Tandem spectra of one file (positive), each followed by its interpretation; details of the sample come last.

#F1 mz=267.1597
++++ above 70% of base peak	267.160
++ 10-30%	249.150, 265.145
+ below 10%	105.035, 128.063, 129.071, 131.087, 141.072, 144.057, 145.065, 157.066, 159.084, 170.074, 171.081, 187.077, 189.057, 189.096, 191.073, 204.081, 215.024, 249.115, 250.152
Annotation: Composition C15H23O4+; not identified further. May be an in-source fragment. RT 3.3 min.

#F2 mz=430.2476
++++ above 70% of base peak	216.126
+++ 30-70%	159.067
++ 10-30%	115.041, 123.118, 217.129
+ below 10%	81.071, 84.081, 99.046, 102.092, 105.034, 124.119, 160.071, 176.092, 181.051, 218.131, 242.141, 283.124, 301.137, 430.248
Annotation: [M+H]+ of C21H35NO8, probably COC(=O)CCC(=O)OCCN1C(C)(C)CC(OC(=O)CCC(=O)OC)CC1(C)C. Likely class: Carboxylic acids and derivatives. (p = 0.78). RT 3.4 min.
Possible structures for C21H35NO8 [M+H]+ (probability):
- COC(=O)CCC(=O)OCCN1C(C)(C)CC(OC(=O)CCC(=O)OC)CC1(C)C: 0.78
- none of these: 0.22
Annotated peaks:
- 430.248 C21H36NO8+ precursor
- 242.141 C12H20NO4+ (loss of C9H16O4)
- 216.126 C10H18NO4+
- 176.092 C7H14NO4+
- 159.067 C7H11O4+ (piece *CCOC(=O)CCC(=O)OC)
- 123.118 C9H15+
- 115.041 C5H7O3+ (piece *C(=O)CCC(=O)OC)
- 102.092 C5H12NO+
- 99.046 C5H7O2+

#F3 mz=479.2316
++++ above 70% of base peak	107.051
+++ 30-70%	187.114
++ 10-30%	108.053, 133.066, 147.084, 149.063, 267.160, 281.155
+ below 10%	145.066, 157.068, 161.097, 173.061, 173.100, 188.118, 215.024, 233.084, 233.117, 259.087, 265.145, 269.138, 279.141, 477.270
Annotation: Likely formula C25H34O9 ([M+H]+, ion C25H35O9+). (p = 0.97). RT 3.6 min.
Possible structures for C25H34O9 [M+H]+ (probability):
- OCC1OC(OC(CCc2ccc(O)cc2)CC(O)CCc2ccc(O)cc2)C(O)C(O)C1O: 0.23
- none of these: 0.77
Annotated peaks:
- 281.155 C19H21O2+ (loss of C6H14O7)
- 269.138 C14H21O5+
- 267.160 C15H23O4+
- 265.145 C15H21O4+
- 233.117 C14H17O3+
- 233.084 C13H13O4+
- 187.114 C13H15O+
- 173.061 C11H9O2+
- 161.097 C11H13O+
- 145.066 C10H9O+
- 133.066 C9H9O+
- 107.051 C7H7O+

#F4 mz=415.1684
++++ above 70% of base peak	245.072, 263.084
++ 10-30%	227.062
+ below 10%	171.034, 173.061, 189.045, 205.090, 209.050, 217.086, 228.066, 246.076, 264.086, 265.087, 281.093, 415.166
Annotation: Tentative formulas, best first: C22H27N2O4S+, score 0.45. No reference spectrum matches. RT 3.5 min.

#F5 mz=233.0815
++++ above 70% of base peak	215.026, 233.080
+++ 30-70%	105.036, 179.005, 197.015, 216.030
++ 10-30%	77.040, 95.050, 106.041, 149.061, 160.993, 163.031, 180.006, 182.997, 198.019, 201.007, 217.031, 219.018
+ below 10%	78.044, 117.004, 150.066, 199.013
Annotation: Composition C11H14NaO4+; not identified further. This ion alone may not settle the call. Much of the strong signal is not assigned to this ion. RT 3.7 min.

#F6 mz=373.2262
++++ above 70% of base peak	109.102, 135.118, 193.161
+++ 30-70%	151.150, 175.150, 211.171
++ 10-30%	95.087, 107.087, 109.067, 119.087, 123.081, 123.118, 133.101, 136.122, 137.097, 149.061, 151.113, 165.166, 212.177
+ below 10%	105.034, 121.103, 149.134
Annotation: Tentatively CC1=C(CCC(C)OC2OC(CO)C(O)C(O)C2O)C(C)(C)CC(=O)C1 or a related isomer (C19H32O7, [M+H]+). A better scan would help confirm this. (p = 0.51). RT 3.6 min.
Possible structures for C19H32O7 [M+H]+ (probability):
- CC1=C(CCC(C)OC2OC(CO)C(O)C(O)C2O)C(C)(C)CC(=O)C1: 0.51
- none of these: 0.49
Annotated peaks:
- 211.171 C13H23O2+ (loss of C6H10O5)
- 193.161 C13H21O+ (loss of C6H12O6)
- 175.150 C13H19+ (loss of C6H14O7)
- 151.150 C11H19+
- 151.113 C10H15O+
- 149.134 C11H17+
- 149.061 C9H9O2+
- 137.097 C9H13O+
- 135.118 C10H15+
- 133.101 C10H13+
- 123.118 C9H15+
- 123.081 C8H11O+
- 121.103 C9H13+
- 119.087 C9H11+
- 109.102 C8H13+
- 109.067 C7H9O+
- 107.087 C8H11+
- 105.034 C7H5O+
- 95.087 C7H11+

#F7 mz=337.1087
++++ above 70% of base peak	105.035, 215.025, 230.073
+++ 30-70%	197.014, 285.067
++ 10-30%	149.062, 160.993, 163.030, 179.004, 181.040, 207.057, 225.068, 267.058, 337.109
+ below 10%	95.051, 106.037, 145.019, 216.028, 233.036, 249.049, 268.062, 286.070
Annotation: Tentative composition C18H18NaO5+. A better scan would help confirm this. Much of the strong signal is not assigned to this ion. RT 3.7 min.

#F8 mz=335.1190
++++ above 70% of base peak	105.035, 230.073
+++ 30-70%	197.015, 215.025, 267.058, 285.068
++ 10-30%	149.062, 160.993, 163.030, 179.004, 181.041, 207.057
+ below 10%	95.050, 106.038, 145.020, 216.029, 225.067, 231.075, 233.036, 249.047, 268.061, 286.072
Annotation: Mass differences fit C5H8 to 267.058. Tentative formulas, best first: C15H19N4O3S+, score 0.11. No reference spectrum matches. RT 3.7 min.

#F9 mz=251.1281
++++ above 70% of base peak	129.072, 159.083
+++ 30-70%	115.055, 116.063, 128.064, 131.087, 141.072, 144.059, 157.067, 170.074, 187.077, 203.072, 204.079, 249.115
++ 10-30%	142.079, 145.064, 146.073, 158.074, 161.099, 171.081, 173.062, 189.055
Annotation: Tentative composition C12H20NaO4+. This ion alone may not settle the call. RT 3.3 min.

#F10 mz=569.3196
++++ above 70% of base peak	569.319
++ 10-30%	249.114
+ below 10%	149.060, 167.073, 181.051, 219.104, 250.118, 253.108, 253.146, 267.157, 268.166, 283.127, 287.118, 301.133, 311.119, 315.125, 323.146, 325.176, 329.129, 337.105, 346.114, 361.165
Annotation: Likely dodecaethylene glycol, OCCOCCOCCOCCOCCOCCOCCOCCOCCOCCOCCOCCO or a close isomer (C24H50O13, [M+Na]+). This ion alone may not settle the call. (p = 0.71). RT 3.3 min.
Annotated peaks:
- 569.319 C24H50NaO13+ precursor
- 253.146 C14H21O4+
- 249.114 C14H17O4+
- 219.104 C13H15O3+
- 181.051 C9H9O4+
- 149.060 C9H9O2+

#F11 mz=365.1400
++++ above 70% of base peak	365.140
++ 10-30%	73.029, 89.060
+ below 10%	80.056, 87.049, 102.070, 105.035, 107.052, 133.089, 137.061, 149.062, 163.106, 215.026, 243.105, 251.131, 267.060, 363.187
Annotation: Tentatively Di(propylene glycol) dibenzoate, CC(COCC(C)OC(=O)c1ccccc1)OC(=O)c1ccccc1 or a related isomer (C20H22O5, [M+Na]+). A better scan would help confirm this. (p = 0.58). RT 3.6 min.
Possible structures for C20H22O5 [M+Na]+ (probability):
- Di(propylene glycol) dibenzoate, CC(COCC(C)OC(=O)c1ccccc1)OC(=O)c1ccccc1: 0.10
- 3-(3-benzoyloxypropoxy)propyl benzoate, O=C(OCCCOCCCOC(=O)c1ccccc1)c1ccccc1: 0.05
- 2-(2-benzoyloxypropoxy)propyl benzoate, CC(COC(=O)c1ccccc1)OCC(C)OC(=O)c1ccccc1: 0.04
- [2-(benzoyloxymethyl)-2-(hydroxymethyl)butyl] benzoate, CCC(CO)(COC(=O)c1ccccc1)COC(=O)c1ccccc1: 0.03
- none of these: 0.78
Annotated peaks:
- 365.140 C20H22NaO5+ precursor
- 267.060 C14H12NaO4+ (loss of C6H10O)
- 251.131 C14H19O4+ (loss of C6H3NaO)
- 243.105 C15H15O3+ (loss of C5H7NaO2)
- 137.061 C8H9O2+
- 105.035 C7H5O+
- 73.029 C3H5O2+

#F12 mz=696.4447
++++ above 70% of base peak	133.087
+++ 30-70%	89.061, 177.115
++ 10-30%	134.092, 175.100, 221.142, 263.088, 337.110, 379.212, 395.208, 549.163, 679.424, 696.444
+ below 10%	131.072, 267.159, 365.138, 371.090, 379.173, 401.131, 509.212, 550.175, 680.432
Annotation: Tentative composition C30H66NO16+. A better scan would help confirm this. (p = 0.68). RT 3.6 min.
Annotated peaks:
- 696.444 C30H66NO16+ precursor
- 379.212 C21H31O6+
- 267.159 C15H23O4+
- 263.088 C21H11+
- 133.087 C6H13O3+
- 89.061 C4H9O2+

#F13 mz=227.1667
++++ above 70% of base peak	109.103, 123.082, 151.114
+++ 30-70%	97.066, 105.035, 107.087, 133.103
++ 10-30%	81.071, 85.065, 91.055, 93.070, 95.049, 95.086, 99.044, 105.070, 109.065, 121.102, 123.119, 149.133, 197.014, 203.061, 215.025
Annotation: Likely formula C13H22O3 ([M+H]+, ion C13H23O3+). (p = 0.78). RT 3.4 min.
Annotated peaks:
- 151.114 C10H15O+ (loss of C3H8O2)
- 149.133 C11H17+ (loss of C2H6O3)
- 123.082 C8H11O+ (loss of C5H12O2)
- 121.102 C9H13+ (loss of C4H10O3)
- 109.103 C8H13+ (loss of C5H10O3)
- 109.065 C7H9O+ (loss of C6H14O2)
- 107.087 C8H11+ (loss of C5H12O3)
- 105.070 C8H9+ (loss of C5H14O3)
- 105.035 C7H5O+ (loss of C6H18O2)
- 99.044 C5H7O2+ (loss of C8H16O)
- 97.066 C6H9O+ (loss of C7H14O2)
- 95.086 C7H11+ (loss of C6H12O3)
- 95.049 C6H7O+ (loss of C7H16O2)
- 93.070 C7H9+ (loss of C6H14O3)
- 91.055 C7H7+ (loss of C6H16O3)
- 85.065 C5H9O+ (loss of C8H14O2)
- 81.071 C6H9+ (loss of C7H14O3)

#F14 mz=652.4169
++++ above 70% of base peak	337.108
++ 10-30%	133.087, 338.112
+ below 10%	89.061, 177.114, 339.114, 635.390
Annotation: Tentative composition C28H62NO15+. RT 3.5 min.

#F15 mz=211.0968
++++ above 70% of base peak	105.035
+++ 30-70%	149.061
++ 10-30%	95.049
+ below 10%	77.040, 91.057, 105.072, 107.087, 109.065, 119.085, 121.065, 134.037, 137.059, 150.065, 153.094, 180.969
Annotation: [M+H]+ of C11H14O4, probably 2-(2-Hydroxyethoxy)ethyl benzoate, O=C(OCCOCCO)c1ccccc1. (p = 0.73). RT 3.5 min.
Possible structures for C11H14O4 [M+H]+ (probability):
- 2-(2-Hydroxyethoxy)ethyl benzoate, O=C(OCCOCCO)c1ccccc1: 0.73
- none of these: 0.27
Annotated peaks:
- 149.061 C9H9O2+ (piece *CCOC(=O)c1ccccc1)
- 137.059 C8H9O2+ (piece *COC(=O)c1ccccc1)
- 121.065 C8H9O+ (loss of C3H6O3)
- 119.085 C9H11+ (loss of C2H4O4)
- 109.065 C7H9O+ (loss of C4H6O3)
- 107.087 C8H11+ (loss of C3H4O4)
- 105.072 C8H9+ (loss of C3H6O4)
- 105.035 C7H5O+ benzoyl
- 95.049 C6H7O+ (loss of C5H8O3)
- 77.040 C6H5+ phenyl

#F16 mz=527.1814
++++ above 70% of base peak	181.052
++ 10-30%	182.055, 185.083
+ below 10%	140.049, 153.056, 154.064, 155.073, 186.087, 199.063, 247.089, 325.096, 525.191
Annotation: Tentatively COc1cc(C(=O)OCC2OC(Oc3cc(OC)c(OC)c(OC)c3)C(O)C(O)C2O)cc(OC)c1O or a related isomer (C24H30O13, [M+H]+). Likely class: Tannins. (p = 0.53). RT 3.7 min.
Possible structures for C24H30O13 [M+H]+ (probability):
- COc1cc(C(=O)OCC2OC(Oc3cc(OC)c(OC)c(OC)c3)C(O)C(O)C2O)cc(OC)c1O: 0.12
- COc1cc(OC)c(OC2OC(COC(=O)c3cc(OC)c(O)c(OC)c3)C(O)C(O)C2O)c(OC)c1 (in silico): 0.04
- none of these: 0.84
Annotated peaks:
- 325.096 C15H17O8+
- 185.083 C9H13O4+
- 181.052 C9H9O4+
- 153.056 C8H9O3+

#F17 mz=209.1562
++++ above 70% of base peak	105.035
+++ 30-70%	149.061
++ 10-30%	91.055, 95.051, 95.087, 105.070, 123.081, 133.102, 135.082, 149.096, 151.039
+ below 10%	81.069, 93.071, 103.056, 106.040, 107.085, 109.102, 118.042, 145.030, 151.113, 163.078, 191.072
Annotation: Composition C13H21O2+; not identified further. A better scan would help confirm this. (p = 0.92). RT 3.4 min.
Annotated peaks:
- 151.113 C10H15O+ (loss of C3H6O)
- 149.096 C10H13O+ (loss of C3H8O)
- 135.082 C9H11O+ (loss of C4H10O)
- 133.102 C10H13+ (loss of C3H8O2)
- 123.081 C8H11O+ (loss of C5H10O)
- 109.102 C8H13+ (loss of C5H8O2)
- 107.085 C8H11+ (loss of C5H10O2)
- 105.070 C8H9+ (loss of C5H12O2)
- 105.035 C7H5O+ (loss of C6H16O)
- 103.056 C8H7+ (loss of C5H14O2)
- 95.087 C7H11+ (loss of C6H10O2)
- 95.051 C6H7O+ (loss of C7H14O)
- 93.071 C7H9+ (loss of C6H12O2)
- 91.055 C7H7+ (loss of C6H14O2)
- 81.069 C6H9+ (loss of C7H12O2)

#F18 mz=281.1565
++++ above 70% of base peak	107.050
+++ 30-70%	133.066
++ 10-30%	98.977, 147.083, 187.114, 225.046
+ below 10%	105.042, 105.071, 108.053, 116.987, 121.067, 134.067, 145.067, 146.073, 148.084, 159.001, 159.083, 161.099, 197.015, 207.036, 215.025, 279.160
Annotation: Likely formula C19H20O2 ([M+H]+, ion C19H21O2+). A better scan would help confirm this. (p = 0.83). RT 3.6 min.
Annotated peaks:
- 187.114 C13H15O+ (loss of C6H6O)
- 133.066 C9H9O+ (loss of C10H12O)
- 121.067 C8H9O+ (loss of C11H12O)
- 107.050 C7H7O+ (loss of C12H14O)
- 105.071 C8H9+ (loss of C11H12O2)

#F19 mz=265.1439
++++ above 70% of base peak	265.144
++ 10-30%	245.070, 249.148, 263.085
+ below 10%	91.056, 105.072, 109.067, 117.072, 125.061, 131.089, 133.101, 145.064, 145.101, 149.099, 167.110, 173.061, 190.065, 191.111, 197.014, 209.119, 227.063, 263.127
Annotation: Tentative composition C15H21O4+. RT 3.5 min.

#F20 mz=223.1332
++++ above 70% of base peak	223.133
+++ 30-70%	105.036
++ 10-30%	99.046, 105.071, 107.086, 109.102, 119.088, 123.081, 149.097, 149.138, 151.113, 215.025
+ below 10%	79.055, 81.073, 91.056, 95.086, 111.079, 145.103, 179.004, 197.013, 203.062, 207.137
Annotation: Tentative composition C13H19O3+. (p = 0.51). RT 3.4 min.
Annotated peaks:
- 223.133 C13H19O3+ precursor
- 151.113 C10H15O+ (loss of C3H4O2)
- 149.097 C10H13O+ (loss of C3H6O2)
- 145.103 C11H13+ (loss of C2H6O3)
- 123.081 C8H11O+ (loss of C5H8O2)
- 119.088 C9H11+ (loss of C4H8O3)
- 111.079 C7H11O+ (loss of C6H8O2)
- 109.102 C8H13+ (loss of C5H6O3)
- 107.086 C8H11+ (loss of C5H8O3)
- 105.071 C8H9+ (loss of C5H10O3)
- 105.036 C7H5O+ (loss of C6H14O2)
- 99.046 C5H7O2+ (loss of C8H12O)
- 95.086 C7H11+ (loss of C6H8O3)
- 91.056 C7H7+ (loss of C6H12O3)
- 79.055 C6H7+ (loss of C7H12O3)

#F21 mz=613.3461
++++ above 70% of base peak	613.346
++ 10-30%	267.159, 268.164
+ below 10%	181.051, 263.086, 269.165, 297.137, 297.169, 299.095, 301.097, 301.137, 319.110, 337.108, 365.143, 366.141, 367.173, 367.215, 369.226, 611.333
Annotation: [M+Na]+ of C26H54O14, probably HO-PEG13-OH, OCCOCCOCCOCCOCCOCCOCCOCCOCCOCCOCCOCCOCCO. This ion alone may not settle the call. (p = 0.89). RT 3.4 min.
Annotated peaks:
- 613.346 C26H54NaO14+ precursor
- 365.143 C13H26NaO10+
- 297.137 C15H21O6+
- 181.051 C9H9O4+

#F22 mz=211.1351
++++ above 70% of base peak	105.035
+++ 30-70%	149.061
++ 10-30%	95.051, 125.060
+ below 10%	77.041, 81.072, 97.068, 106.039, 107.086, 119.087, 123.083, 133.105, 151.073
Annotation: Likely formula C12H18O3 ([M+H]+, ion C12H19O3+). (p = 0.82). RT 3.2 min.
Annotated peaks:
- 149.061 C9H9O2+ (loss of C3H10O)
- 125.060 C7H9O2+ (loss of C5H10O)
- 119.087 C9H11+ (loss of C3H8O3)
- 107.086 C8H11+ (loss of C4H8O3)
- 105.035 C7H5O+ (loss of C5H14O2)
- 95.051 C6H7O+ (loss of C6H12O2)
- 81.072 C6H9+ (loss of C6H10O3)

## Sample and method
Study organism: Homo sapiens
Acquired on: maXis
Study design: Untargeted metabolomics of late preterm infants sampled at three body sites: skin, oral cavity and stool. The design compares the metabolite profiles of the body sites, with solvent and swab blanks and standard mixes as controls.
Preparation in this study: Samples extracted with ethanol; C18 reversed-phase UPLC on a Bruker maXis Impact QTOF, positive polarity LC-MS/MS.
Method: C18 RP-UPLC maXis Impact positive mode
MassIVE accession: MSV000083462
